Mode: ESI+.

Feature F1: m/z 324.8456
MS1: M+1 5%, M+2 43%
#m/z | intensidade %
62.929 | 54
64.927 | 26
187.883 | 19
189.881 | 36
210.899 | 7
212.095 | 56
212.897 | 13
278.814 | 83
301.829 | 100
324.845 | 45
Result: Likely inorganic or metal-containing ion. Estimated probability 0.80. Elutes at 565 s. Energy setting: 53.

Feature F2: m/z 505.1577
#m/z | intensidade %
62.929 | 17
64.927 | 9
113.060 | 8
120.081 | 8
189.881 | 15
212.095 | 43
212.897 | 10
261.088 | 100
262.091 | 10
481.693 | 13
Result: Fragments with one fitting formula: 120.081 C8H10N+, 113.060 C6H9O2+. Candidate ion formulas, none certain: C20H30N2O11P+, score 0.18. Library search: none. The spectrum may be mixed. Elutes at 574 s. Energy setting: 53.

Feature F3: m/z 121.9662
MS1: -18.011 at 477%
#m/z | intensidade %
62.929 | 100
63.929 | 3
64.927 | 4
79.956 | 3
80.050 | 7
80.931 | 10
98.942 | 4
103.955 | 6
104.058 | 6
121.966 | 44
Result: Likely inorganic or metal-containing ion. Estimated probability 0.80. Elutes at 560 s. Energy setting: 53.

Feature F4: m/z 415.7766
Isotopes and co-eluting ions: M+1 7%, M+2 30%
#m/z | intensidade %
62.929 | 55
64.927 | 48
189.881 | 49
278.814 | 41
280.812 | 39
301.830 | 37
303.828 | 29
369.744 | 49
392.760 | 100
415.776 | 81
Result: Likely inorganic or metal-containing ion. Estimated probability 0.80. Elutes at 574 s. Energy setting: 53.

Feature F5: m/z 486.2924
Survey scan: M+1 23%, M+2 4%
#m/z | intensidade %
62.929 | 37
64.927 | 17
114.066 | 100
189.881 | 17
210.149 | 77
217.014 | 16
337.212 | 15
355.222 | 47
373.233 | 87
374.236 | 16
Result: Fragments with one fitting formula: 114.066 C4H8N3O+. Candidate ion formulas, none certain: C22H40N5O7+, score 0.09. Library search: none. Elutes at 558 s. Energy setting: 53.

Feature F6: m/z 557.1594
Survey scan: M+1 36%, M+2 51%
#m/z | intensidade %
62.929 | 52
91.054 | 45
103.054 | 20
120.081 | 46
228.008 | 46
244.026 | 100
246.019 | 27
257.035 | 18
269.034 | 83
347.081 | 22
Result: Fragments with one fitting formula: 120.081 C8H10N+, 103.054 C8H7+, 91.054 C7H7+. Formula: undetermined. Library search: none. Elutes at 575 s. Energy setting: 53.

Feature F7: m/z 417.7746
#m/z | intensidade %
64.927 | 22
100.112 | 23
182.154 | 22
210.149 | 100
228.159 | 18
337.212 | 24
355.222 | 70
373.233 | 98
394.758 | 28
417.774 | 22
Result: Fragments with one fitting formula: 100.112 C6H14N+. Formula: undetermined. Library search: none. The spectrum may be mixed. Elutes at 559 s. Energy setting: 53.

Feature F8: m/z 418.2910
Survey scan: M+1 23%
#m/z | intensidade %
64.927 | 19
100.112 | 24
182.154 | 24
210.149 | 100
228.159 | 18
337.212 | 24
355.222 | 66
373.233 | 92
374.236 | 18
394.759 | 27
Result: Mass differences fit C2H7N to 373.233. Candidate ion formulas, none certain: C20H40N3O6+, score 0.71. If right, neutral C20H39N3O6, [M+H]+. Under C20H40N3O6+: fragments: 373.233 C18H33N2O6+, 355.222 C18H31N2O5+, 337.212 C18H29N2O4+, 228.159 C12H22NO3+, 210.149 C12H20NO2+, 182.154 C11H20NO+, 100.112 C6H14N+. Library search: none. Elutes at 562 s. Energy setting: 53.

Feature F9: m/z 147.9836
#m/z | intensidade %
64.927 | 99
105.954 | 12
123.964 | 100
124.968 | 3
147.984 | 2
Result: Likely inorganic or metal-containing ion. Estimated probability 0.80. Elutes at 567 s. Energy setting: 53.

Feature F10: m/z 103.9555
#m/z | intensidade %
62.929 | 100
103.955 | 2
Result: Likely inorganic or metal-containing ion. Estimated probability 0.80. Elutes at 556 s. Energy setting: 53.

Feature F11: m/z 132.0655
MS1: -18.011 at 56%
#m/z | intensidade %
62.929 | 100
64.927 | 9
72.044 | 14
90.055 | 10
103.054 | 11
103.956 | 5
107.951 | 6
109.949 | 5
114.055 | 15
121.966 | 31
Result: Ion C5H10NO3+, likely [M+H]+ of C5H9NO3; structure open. Much of the strong signal is not assigned to this ion. Elutes at 568 s. Energy setting: 53.

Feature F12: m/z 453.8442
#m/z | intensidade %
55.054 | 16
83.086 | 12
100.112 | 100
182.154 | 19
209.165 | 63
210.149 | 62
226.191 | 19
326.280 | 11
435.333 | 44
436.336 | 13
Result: Fragments with one fitting formula: 100.112 C6H14N+, 83.086 C6H11+, 55.054 C4H7+. Formula: undetermined. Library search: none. The spectrum may be mixed. Elutes at 562 s. Energy setting: 53.

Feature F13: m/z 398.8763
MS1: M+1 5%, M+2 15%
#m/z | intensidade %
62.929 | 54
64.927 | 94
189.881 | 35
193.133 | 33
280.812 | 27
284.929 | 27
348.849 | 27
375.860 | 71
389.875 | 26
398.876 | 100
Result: Likely inorganic or metal-containing ion. Estimated probability 0.65. Elutes at 558 s. Energy setting: 53.

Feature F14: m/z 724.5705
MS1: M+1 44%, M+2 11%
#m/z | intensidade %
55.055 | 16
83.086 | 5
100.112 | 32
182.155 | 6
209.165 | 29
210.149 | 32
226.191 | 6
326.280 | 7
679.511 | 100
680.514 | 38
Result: Fragments with one fitting formula: 100.112 C6H14N+, 55.055 C4H7+. Formula: undetermined. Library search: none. Elutes at 559 s. Energy setting: 53.

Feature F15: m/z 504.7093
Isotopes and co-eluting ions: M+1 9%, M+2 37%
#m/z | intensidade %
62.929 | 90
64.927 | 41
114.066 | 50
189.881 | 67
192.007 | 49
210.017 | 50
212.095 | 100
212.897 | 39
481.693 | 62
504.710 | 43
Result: Likely inorganic or metal-containing ion. Estimated probability 0.80. Elutes at 566 s. Energy setting: 53.

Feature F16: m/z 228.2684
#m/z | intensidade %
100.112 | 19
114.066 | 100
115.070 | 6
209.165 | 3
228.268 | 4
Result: Best ion formula, uncertain: C15H34N+. Much of the strong signal is not assigned to this ion. The spectrum may be mixed. Elutes at 561 s. Energy setting: 53.

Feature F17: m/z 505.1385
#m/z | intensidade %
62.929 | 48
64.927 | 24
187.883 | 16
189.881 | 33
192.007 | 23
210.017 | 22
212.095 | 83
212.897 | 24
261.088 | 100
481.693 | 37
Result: Formula: undetermined. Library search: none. The spectrum may be mixed. Elutes at 570 s. Energy setting: 53.

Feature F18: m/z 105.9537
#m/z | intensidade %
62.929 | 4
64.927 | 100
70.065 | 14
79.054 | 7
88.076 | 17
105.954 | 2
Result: Formula: undetermined. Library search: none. Elutes at 568 s. Energy setting: 53.

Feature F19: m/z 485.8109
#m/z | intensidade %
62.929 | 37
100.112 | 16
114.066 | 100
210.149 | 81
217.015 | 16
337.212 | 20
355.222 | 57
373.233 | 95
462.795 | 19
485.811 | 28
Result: Fragments with one fitting formula: 114.066 C4H8N3O+, 100.112 C6H14N+. Formula: undetermined. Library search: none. The spectrum may be mixed. Elutes at 558 s. Energy setting: 53.

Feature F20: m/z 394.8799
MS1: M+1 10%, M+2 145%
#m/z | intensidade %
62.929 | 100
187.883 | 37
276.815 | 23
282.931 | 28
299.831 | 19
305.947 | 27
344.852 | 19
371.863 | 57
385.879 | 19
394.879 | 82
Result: Likely inorganic or metal-containing ion. Estimated probability 0.80. Elutes at 558 s. Energy setting: 53.

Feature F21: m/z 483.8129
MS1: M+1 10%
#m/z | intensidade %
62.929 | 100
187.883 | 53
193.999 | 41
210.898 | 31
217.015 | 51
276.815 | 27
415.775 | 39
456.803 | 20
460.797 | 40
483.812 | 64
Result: Likely inorganic or metal-containing ion. Estimated probability 0.65. Elutes at 562 s. Energy setting: 53.

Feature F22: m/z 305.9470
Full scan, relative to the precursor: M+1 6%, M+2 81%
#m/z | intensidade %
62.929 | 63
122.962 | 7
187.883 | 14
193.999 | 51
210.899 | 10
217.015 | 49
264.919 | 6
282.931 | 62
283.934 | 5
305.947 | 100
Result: Likely inorganic or metal-containing ion. Estimated probability 0.80. Elutes at 557 s. Energy setting: 53.

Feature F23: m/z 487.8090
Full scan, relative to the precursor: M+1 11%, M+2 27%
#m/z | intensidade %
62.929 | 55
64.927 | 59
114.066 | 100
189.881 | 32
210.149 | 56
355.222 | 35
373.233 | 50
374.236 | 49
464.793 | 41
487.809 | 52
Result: Fragments with one fitting formula: 114.066 C4H8N3O+. Formula: undetermined. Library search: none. Elutes at 562 s. Energy setting: 53.

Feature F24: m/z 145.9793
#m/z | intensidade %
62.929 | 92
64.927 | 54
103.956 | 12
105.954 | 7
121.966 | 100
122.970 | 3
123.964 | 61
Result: Likely inorganic or metal-containing ion. Estimated probability 0.80. The spectrum may be mixed. Elutes at 564 s. Energy setting: 53.

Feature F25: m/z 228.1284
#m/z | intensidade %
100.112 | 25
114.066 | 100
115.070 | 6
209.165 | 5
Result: Formula: undetermined. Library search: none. The spectrum may be mixed. Elutes at 557 s. Energy setting: 53.

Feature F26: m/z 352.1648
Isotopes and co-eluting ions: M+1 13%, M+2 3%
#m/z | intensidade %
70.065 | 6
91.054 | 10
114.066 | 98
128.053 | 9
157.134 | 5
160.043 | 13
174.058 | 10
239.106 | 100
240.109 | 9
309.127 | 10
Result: Fragments with one fitting formula: 114.066 C4H8N3O+, 91.054 C7H7+, 70.065 C4H8N+. Formula: undetermined. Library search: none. Elutes at 558 s. Energy setting: 53.

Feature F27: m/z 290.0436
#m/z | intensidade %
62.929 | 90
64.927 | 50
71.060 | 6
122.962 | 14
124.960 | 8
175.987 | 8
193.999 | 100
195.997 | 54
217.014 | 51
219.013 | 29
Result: Fragments with one fitting formula: 71.060 C3H7N2+. Formula: undetermined. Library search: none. The spectrum may be mixed. Elutes at 561 s. Energy setting: 53.

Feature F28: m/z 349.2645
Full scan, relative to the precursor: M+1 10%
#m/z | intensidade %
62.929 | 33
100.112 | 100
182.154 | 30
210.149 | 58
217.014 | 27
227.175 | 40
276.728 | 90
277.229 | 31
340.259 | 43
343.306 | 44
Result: Fragments with one fitting formula: 100.112 C6H14N+. Formula: undetermined. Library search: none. Elutes at 562 s. Energy setting: 53.

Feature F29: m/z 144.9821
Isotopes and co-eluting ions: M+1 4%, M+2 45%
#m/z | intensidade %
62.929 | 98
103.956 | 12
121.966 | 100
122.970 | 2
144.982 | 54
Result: Likely inorganic or metal-containing ion. Estimated probability 0.80. Elutes at 559 s. Energy setting: 53.

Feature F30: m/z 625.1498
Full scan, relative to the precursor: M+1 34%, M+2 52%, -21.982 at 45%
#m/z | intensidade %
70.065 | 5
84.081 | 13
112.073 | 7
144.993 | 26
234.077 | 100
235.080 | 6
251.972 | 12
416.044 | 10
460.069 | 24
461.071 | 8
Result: Fragments with one fitting formula: 84.081 C5H10N+, 70.065 C4H8N+. Formula: undetermined. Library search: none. Elutes at 567 s. Energy setting: 53.

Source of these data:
Acquired on: Thermo Q Exactive Orbitrap
Sample metadata: method: MS/MS positive mode; run type: pooled QC; material: Cultured cells; chromatography: HILIC; SeQuant ZIC-pHILIC (150 x 4.2 mm, 5 um)
Study: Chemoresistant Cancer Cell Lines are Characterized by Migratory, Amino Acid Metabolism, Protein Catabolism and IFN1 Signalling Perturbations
